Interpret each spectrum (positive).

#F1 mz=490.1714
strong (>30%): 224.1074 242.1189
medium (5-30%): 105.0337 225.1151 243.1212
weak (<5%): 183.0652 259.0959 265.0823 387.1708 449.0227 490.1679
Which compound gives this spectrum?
Ion C24H28NO10+, likely [M+H]+ of C24H27NO10; structure open. tR 3.0 min.
Possible structures for C24H27NO10 [M+H]+ (probability): O=C(O)CC(=O)OCC1OC(OC(CNC(=O)c2ccccc2)c2ccccc2)C(O)C(O)C1O (in silico) (19%); other (81%)
Fragment ions: 105.0337 C7H5O+; 183.0652 C9H11O4+; 224.1074 C15H14NO+; 242.1189 C15H16NO2+; 259.0959 C15H15O4+; 490.1679 C24H28NO10+ precursor

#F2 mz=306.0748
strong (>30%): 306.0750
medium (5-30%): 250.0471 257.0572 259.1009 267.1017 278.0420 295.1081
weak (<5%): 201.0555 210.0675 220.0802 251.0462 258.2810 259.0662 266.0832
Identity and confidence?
Best ion formula, uncertain: C16H13NNaO4+. Another ion of the same compound would help confirm this. tR 3.0 min.

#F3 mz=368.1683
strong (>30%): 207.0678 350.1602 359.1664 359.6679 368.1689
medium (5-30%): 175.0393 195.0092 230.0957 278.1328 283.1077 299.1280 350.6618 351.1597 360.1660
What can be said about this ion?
Precursor loses H2O to 350.1602. tR 3.1 min.

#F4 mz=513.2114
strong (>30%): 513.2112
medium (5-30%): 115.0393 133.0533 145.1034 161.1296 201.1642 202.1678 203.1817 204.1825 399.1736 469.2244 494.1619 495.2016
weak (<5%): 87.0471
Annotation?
Best ion formula, uncertain: C26H34NaO9+. This scan alone may not settle the call. tR 3.0 min.
Fragment ions: 115.0393 C5H7O3+; 201.1642 C15H21+; 203.1817 C15H23+; 469.2244 C25H34NaO7+ (loss of CO2); 495.2016 C26H32NaO8+ (loss of H2O); 513.2112 C26H34NaO9+ precursor

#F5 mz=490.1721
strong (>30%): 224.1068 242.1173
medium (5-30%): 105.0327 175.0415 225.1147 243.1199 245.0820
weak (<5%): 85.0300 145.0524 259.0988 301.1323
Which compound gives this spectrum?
Ion C24H28NO10+, likely [M+H]+ of C24H27NO10; structure open. tR 3.1 min.
Possible structures for C24H27NO10 [M+H]+ (probability): O=C(O)CC(=O)OCC1OC(OC(CNC(=O)c2ccccc2)c2ccccc2)C(O)C(O)C1O (in silico) (19%); other (81%)
Fragment ions: 105.0327 C7H5O+; 224.1068 C15H14NO+; 242.1173 C15H16NO2+; 245.0820 C14H13O4+; 259.0988 C15H15O4+

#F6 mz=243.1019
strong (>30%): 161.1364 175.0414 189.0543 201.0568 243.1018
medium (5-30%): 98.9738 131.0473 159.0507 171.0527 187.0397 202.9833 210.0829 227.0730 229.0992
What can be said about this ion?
Ion formula C15H15O3+; adduct and structure open. Some main peaks are unassigned, so the spectrum may be mixed. tR 2.9 min.

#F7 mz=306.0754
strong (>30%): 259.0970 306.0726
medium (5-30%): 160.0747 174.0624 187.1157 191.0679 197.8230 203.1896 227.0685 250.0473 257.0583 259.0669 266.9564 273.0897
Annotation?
Best ion formula, uncertain: C16H13NNaO4+. Another ion of the same compound would help confirm this. tR 3.0 min.

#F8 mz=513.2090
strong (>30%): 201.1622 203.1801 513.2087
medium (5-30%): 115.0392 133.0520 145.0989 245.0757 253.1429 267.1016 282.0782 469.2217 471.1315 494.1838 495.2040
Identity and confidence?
Best ion formula, uncertain: C26H34NaO9+. This scan alone may not settle the call. tR 3.0 min.

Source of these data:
Species: Citrus sinensis
Acquired on: maXis 4G
Preparation in this study: Ethanol extraction of leaf, budwood and root tissue; LC-MS/MS on a Bruker maXis 4G qTOF; ethanol blanks run on plates.
Strain: Parson Brown scion
Genotype: rootstock Sour Orange
Health: Sick
Setting: orchard grove
Extract: ethanol
Material: Roots
Disease rating: 3.5
Dataset: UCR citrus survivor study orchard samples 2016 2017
